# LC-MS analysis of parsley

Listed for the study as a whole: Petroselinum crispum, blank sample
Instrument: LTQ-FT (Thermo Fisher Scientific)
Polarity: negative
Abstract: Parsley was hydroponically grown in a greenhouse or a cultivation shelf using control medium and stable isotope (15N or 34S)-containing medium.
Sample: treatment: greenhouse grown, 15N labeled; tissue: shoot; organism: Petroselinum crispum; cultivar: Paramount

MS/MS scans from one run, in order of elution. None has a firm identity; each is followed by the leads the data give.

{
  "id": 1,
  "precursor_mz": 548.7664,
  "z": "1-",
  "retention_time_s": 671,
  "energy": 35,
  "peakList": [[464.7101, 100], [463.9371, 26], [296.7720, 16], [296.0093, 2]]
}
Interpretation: Reads as inorganic or metal-containing ion. (p = 0.65)

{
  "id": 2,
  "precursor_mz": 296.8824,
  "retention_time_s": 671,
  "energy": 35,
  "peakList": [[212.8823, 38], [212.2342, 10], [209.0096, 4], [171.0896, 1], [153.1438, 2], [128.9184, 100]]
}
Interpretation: Reads as inorganic or metal-containing ion. (p = 0.65)

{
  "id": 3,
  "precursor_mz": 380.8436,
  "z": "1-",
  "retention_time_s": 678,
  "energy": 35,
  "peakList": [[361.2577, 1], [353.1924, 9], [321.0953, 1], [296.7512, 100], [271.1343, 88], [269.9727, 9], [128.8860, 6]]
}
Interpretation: Reads as inorganic or metal-containing ion. A better scan would help confirm this. (p = 0.78)

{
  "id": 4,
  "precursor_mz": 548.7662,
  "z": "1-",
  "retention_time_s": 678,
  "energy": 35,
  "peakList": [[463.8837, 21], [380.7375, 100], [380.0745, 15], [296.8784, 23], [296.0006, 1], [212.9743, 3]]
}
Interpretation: Reads as inorganic or metal-containing ion. (p = 0.65)

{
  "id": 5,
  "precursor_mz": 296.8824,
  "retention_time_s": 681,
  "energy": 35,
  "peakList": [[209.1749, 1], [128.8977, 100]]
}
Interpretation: Reads as inorganic or metal-containing ion. A better scan would help confirm this. (p = 0.78)

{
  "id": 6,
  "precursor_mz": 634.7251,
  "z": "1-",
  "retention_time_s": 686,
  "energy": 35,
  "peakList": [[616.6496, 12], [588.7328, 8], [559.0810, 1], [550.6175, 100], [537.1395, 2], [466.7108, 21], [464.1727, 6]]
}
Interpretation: Reads as inorganic or metal-containing ion. (p = 0.65)

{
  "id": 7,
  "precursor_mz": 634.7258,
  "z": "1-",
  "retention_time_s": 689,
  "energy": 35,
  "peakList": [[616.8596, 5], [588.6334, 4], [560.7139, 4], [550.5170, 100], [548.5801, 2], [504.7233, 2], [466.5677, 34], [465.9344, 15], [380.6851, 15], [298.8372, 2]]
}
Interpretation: Reads as inorganic or metal-containing ion. (p = 0.65)

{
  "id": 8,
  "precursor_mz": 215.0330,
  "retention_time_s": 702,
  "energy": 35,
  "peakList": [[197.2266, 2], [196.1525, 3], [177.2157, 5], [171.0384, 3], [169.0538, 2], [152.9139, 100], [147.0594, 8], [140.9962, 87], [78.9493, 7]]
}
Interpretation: Best ion formula, uncertain: C5H12O7P-. A better scan would help confirm this. Much of the strong signal is not assigned to this ion.

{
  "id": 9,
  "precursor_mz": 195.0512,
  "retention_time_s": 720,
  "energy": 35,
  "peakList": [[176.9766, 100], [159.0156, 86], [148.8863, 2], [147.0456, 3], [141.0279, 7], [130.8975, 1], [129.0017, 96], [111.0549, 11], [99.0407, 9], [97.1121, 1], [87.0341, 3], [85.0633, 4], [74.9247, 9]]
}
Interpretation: Best ion formula, uncertain: C6H11O7-. A better scan would help confirm this. Much of the strong signal is not assigned to this ion.

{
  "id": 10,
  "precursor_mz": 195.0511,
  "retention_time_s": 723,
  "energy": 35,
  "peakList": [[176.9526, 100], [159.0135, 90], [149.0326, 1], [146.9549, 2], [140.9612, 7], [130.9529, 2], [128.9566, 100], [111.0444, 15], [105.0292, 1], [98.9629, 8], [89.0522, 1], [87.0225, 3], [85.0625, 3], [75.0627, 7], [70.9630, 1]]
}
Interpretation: Best ion formula, uncertain: C6H11O7-. A better scan would help confirm this. Much of the strong signal is not assigned to this ion.

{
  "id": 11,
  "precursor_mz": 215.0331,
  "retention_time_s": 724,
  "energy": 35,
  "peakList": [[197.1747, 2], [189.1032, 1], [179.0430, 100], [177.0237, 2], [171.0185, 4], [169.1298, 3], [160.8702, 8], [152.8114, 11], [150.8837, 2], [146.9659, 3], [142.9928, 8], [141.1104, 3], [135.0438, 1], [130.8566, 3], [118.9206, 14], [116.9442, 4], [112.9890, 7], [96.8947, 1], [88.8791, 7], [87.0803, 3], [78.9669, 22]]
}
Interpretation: Best ion formula, uncertain: C5H12O7P-. A better scan would help confirm this. Much of the strong signal is not assigned to this ion.

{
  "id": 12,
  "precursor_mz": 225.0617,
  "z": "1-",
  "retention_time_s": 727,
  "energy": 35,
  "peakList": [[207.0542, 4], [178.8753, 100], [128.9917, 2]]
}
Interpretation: Best ion formula, uncertain: C7H13O8-. Much of the strong signal is not assigned to this ion.

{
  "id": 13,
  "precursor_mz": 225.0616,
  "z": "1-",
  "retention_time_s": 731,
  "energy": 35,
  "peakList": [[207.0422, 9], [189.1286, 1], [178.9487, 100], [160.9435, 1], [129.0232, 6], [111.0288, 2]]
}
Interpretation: Best ion formula, uncertain: C7H13O8-. A better scan would help confirm this. Much of the strong signal is not assigned to this ion.

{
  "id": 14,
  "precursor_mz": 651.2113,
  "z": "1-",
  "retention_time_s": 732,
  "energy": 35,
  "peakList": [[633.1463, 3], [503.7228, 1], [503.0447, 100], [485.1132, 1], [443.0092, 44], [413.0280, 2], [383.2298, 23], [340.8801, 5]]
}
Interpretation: Tentative formulas, best first: C22H44N4O12PS2- (score 0.16, explains 56%).

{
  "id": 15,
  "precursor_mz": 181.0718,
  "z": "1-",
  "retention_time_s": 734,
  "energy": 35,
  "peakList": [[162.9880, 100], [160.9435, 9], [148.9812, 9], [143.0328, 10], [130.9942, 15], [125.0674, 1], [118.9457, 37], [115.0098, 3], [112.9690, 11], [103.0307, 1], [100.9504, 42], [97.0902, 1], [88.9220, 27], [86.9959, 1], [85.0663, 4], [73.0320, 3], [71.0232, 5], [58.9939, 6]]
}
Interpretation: Best ion formula, uncertain: C6H13O6-. Much of the strong signal is not assigned to this ion.
